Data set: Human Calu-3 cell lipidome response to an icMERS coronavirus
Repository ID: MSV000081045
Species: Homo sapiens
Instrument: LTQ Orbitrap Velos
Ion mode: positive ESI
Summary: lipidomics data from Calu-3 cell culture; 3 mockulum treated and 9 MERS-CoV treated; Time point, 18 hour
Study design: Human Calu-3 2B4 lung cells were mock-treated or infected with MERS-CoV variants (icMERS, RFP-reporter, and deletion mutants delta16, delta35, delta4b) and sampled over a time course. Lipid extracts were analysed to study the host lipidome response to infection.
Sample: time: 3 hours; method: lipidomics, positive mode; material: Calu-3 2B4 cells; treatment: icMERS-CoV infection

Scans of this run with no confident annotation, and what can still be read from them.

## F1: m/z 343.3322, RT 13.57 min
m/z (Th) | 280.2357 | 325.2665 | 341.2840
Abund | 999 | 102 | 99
Best ion formula, uncertain: C20H43N2O2+. This scan alone may not settle the call. Some main peaks are unassigned, so the spectrum may be mixed.

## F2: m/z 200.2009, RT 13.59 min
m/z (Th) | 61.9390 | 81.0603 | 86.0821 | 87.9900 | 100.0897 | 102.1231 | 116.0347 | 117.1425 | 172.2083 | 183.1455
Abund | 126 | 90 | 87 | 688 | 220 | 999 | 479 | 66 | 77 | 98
Best ion formula, uncertain: C12H26NO+. Some main peaks are unassigned, so the spectrum may be mixed.

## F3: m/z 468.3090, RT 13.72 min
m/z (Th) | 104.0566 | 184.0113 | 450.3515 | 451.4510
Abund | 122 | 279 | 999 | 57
Best ion formula, uncertain: C22H47NO7P+. This scan alone may not settle the call. Some main peaks are unassigned, so the spectrum may be mixed.
